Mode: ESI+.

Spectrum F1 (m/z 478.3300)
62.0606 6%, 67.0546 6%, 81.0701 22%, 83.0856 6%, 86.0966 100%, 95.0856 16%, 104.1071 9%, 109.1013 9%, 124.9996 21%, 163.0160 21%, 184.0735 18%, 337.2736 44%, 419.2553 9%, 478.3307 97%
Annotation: Peaks explained: 337.2736 C21H37O3+, 184.0735 C5H15NO4P+, 163.0160 C5H8O4P+, 124.9996 C2H6O4P+, 86.0966 C5H12N+, 81.0701 C6H9+. Probably LPC 16:0, C24H50NO7P, as [M+H-H2O]+. RT 6.1 min.

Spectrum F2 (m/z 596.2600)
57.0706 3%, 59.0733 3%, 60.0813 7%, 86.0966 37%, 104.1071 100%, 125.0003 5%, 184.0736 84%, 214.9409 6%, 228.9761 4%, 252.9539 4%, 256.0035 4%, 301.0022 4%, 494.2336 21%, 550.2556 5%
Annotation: Fragments with one fitting formula: 104.1071 C5H14NO+, 86.0966 C5H12N+, 60.0813 C3H10N+. RT 6.3 min.

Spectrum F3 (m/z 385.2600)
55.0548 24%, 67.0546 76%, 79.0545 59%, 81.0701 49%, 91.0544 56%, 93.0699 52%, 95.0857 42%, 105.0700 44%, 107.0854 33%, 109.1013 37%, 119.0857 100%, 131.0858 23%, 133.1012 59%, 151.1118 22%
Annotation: Peaks explained: 119.0857 C9H11+, 67.0546 C5H7+. Ion formula probably C21H37O6+. RT 5.9 min.

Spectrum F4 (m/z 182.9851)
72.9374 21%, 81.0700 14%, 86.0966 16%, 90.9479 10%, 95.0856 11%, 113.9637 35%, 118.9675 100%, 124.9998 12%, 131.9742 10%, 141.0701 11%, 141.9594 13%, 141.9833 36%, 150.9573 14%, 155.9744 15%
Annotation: Likely inorganic or metal-containing ion. RT 6.0 min.

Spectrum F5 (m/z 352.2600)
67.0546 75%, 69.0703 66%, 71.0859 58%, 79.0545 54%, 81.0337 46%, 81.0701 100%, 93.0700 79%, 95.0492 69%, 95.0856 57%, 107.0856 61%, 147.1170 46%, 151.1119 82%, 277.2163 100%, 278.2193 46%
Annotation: Fragments with one fitting formula: 151.1119 C10H15O+, 107.0856 C8H11+, 95.0492 C6H7O+, 93.0700 C7H9+, 81.0701 C6H9+, 71.0859 C5H11+, 69.0703 C5H9+, 67.0546 C5H7+. Ranked ion formulas (unconfirmed): C19H34N3O3+ (96% of fragment height). RT 6.3 min.

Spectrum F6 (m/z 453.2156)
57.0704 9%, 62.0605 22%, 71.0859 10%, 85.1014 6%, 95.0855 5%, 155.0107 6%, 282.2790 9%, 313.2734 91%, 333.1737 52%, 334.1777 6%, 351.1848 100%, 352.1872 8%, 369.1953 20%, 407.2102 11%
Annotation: Losses from the precursor: CH2O2 to 407.2102. Fragments with one fitting formula: 95.0855 C7H11+, 85.1014 C6H13+, 71.0859 C5H11+, 62.0605 C2H8NO+, 57.0704 C4H9+. RT 6.1 min.

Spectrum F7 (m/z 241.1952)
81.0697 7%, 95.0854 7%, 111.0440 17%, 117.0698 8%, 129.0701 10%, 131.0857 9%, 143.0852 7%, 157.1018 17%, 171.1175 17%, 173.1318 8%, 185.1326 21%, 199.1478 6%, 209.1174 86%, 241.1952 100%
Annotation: Losses from the precursor: C4H8 to 185.1326. Composition C18H25+; not identified further. Another ion of the same compound would help confirm this. RT 6.2 min.

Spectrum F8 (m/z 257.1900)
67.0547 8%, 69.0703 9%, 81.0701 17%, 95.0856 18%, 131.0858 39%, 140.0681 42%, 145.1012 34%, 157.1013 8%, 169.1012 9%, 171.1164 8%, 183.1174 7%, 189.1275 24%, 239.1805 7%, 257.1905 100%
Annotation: Losses from the precursor: H2O to 239.1805, C5H8 to 189.1275. Main product ions: 189.1275 C13H17O+, 145.1012 C11H13+, 131.0858 C10H11+, 95.0856 C7H11+. Composition C18H25O+; not identified further. RT 5.9 min.

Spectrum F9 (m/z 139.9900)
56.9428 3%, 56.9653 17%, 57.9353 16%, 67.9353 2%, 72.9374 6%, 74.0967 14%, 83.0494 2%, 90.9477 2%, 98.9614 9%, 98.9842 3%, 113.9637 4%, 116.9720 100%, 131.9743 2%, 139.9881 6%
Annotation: Likely inorganic or metal-containing ion. RT 6.2 min.

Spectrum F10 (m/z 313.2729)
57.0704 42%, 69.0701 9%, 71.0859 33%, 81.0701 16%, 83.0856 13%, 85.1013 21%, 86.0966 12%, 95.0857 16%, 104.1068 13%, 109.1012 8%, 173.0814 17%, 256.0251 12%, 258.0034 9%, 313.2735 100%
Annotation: Fragments with one fitting formula: 104.1068 C5H14NO+, 95.0857 C7H11+, 86.0966 C5H12N+, 85.1013 C6H13+, 83.0856 C6H11+, 81.0701 C6H9+, 71.0859 C5H11+, 57.0704 C4H9+. RT 6.2 min.

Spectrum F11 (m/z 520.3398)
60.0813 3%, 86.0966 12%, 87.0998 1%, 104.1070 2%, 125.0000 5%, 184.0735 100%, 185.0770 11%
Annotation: Fragments: 184.0735 C5H15NO4P+, 125.0000 C2H6O4P+, 86.0966 C5H12N+. Probably LPC 18:2, C26H50NO7P, as [M+H]+. RT 5.9 min.

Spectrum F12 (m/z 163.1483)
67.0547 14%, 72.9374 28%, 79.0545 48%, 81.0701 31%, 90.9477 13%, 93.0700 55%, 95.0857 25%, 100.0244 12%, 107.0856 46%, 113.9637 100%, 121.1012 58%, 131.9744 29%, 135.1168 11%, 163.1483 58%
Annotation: Losses from the precursor: C2H4 to 135.1168, C3H6 to 121.1012, C4H8 to 107.0856, C5H8 to 95.0857. Assigned ions: 121.1012 C9H13+, 107.0856 C8H11+, 93.0700 C7H9+, 79.0545 C6H7+. Composition C12H19+; not identified further. RT 5.9 min.

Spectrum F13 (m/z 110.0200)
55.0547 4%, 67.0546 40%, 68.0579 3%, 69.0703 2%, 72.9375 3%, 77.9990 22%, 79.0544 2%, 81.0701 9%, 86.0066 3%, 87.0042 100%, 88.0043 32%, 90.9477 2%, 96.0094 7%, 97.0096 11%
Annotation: Reads as magnesium adduct ion (MgC2H4N3O+). This scan alone may not settle the call. RT 6.0 min.

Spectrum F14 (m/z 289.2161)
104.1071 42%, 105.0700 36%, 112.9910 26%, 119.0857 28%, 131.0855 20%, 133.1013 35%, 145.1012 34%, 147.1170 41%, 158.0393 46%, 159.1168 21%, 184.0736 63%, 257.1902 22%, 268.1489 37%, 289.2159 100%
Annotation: Losses from the precursor: CH4O to 257.1902. Fragments with one fitting formula: 159.1168 C12H15+, 147.1170 C11H15+, 145.1012 C11H13+, 133.1013 C10H13+, 131.0855 C10H11+, 119.0857 C9H11+, 105.0700 C8H9+. RT 6.2 min.

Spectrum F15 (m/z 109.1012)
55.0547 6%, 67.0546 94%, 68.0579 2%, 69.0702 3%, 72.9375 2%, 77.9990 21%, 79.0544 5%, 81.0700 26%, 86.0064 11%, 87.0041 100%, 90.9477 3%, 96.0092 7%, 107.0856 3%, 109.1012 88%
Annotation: Losses from the precursor: C2H4 to 81.0700, C3H6 to 67.0546. Fragment formulas: 81.0700 C6H9+, 79.0544 C6H7+, 67.0546 C5H7+, 55.0547 C4H7+. Composition C8H13+; not identified further. RT 5.8 min.

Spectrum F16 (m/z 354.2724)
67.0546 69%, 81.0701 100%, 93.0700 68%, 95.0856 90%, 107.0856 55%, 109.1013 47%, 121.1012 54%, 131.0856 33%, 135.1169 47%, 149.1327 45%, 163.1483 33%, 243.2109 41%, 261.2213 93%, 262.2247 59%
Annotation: Tentatively the lipid MG 18:3 (C21H36O4, [M+H]+). What was isolated is the M+1 isotope of that ion. RT 6.0 min.

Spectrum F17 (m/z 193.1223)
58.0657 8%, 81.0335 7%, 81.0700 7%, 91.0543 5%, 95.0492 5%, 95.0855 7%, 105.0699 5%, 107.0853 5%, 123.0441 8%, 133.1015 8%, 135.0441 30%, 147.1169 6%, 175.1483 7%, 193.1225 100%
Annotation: Losses from the precursor: CH2O2 to 147.1169, C2H4O2 to 133.1015. Fragments: 135.0441 C8H7O2+, 133.1015 C10H13+, 123.0441 C7H7O2+, 95.0855 C7H11+. Likely formula C12H16O2 ([M+H]+, ion C12H17O2+). RT 5.9 min.

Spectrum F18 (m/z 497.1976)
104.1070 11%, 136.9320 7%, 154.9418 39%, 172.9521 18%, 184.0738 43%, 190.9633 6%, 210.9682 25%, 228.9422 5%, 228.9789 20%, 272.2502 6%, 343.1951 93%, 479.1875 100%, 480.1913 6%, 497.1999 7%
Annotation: Losses from the precursor: H2O to 479.1875. Fragments with one fitting formula: 104.1070 C5H14NO+. RT 6.0 min.

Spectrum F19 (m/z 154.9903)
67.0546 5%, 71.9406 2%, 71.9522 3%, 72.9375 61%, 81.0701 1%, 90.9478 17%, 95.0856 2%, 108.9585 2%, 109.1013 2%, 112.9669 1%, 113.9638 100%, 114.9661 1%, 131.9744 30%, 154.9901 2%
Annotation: Likely inorganic or metal-containing ion. RT 6.0 min.

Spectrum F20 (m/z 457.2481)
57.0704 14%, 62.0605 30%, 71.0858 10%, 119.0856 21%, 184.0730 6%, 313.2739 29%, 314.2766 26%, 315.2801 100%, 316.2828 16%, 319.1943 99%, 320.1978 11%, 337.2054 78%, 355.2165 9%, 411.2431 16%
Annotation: Losses from the precursor: CH2O2 to 411.2431. Fragments with one fitting formula: 119.0856 C9H11+, 71.0858 C5H11+, 62.0605 C2H8NO+, 57.0704 C4H9+. RT 6.2 min.

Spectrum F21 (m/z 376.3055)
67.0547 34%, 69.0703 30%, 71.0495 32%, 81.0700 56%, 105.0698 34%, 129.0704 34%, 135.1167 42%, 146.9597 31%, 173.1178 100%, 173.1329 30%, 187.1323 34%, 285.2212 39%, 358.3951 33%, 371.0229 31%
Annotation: Assigned ions: 173.1178 C9H17O3+, 135.1167 C10H15+, 81.0700 C6H9+. Ion formula probably C20H42NO5+. RT 5.8 min.

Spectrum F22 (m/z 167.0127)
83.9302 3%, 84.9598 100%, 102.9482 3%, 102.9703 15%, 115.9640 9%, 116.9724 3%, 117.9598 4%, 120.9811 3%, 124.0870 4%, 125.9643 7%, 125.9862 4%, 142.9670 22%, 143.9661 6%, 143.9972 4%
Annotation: Likely inorganic or metal-containing ion. RT 5.8 min.

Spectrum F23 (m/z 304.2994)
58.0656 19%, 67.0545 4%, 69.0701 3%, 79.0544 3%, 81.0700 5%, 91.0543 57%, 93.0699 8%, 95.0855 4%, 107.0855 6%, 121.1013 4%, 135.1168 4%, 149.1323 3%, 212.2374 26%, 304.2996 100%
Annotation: Assigned ions: 212.2374 C14H30N+, 93.0699 C7H9+, 91.0543 C7H7+, 58.0656 C3H8N+. Likely Benzododecinium, CCCCCCCCCCCC[N+](C)(C)Cc1ccccc1 or a close isomer (C21H38N, [M]+). RT 6.2 min.
Ranked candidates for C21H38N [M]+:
  Benzododecinium, CCCCCCCCCCCC[N+](C)(C)Cc1ccccc1, p=0.72
  other, p=0.28

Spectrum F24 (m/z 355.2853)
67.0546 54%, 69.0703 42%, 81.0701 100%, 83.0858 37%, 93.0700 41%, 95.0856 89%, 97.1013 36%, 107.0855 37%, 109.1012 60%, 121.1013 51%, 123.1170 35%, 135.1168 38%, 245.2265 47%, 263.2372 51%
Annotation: Fragment formulas: 109.1012 C8H13+, 95.0856 C7H11+, 81.0701 C6H9+, 67.0546 C5H7+. Likely formula C21H38O4 ([M+H]+, ion C21H39O4+). RT 6.1 min.

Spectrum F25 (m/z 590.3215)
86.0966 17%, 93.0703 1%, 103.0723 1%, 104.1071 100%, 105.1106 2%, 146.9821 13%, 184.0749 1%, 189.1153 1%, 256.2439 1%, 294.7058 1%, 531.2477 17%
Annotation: Losses from the precursor: C3H9N to 531.2477. Fragment formulas: 531.2477 C27H41NaO7P+, 146.9821 C2H5NaO4P+, 104.1071 C5H14NO+, 86.0966 C5H12N+. Tentatively the lipid LPC 22:6 (C30H50NO7P, [M+Na]+). RT 6.0 min.

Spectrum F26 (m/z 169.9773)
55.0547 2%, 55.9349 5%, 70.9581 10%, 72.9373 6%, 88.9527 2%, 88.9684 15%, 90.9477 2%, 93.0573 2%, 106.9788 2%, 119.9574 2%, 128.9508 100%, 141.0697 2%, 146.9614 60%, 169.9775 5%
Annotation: Likely inorganic or metal-containing ion. RT 5.8 min.

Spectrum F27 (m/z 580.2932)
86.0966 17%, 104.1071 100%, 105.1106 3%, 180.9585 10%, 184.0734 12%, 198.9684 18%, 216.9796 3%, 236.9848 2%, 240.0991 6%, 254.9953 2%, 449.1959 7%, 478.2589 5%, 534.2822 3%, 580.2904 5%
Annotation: Fragments with one fitting formula: 104.1071 C5H14NO+, 86.0966 C5H12N+. RT 6.1 min.

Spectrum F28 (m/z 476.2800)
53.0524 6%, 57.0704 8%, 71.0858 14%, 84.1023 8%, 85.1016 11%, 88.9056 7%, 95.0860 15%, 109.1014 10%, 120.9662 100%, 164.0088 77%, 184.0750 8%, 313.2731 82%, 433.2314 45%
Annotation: Fragments with one fitting formula: 109.1014 C8H13+, 95.0860 C7H11+, 85.1016 C6H13+, 71.0858 C5H11+, 57.0704 C4H9+. RT 6.1 min.

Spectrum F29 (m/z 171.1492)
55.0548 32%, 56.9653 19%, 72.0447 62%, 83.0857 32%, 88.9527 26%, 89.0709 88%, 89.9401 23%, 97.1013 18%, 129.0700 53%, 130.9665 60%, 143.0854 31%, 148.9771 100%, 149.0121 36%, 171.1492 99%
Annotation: Main product ions: 89.0709 C3H9N2O+, 83.0857 C6H11+, 72.0447 C3H6NO+. Likely formula C9H18N2O ([M+H]+, ion C9H19N2O+). RT 5.9 min.

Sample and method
Organism or sample type: Mus musculus
Instrument: Q Exactive
Preparation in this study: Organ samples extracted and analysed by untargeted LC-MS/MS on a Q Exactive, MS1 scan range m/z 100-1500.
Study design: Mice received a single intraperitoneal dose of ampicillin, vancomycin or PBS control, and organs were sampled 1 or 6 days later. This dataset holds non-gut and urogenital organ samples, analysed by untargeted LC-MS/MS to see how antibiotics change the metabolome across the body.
Sex: female
Title: ABX 3D Mouse Plates 22-28
Keywords: 3DMouse
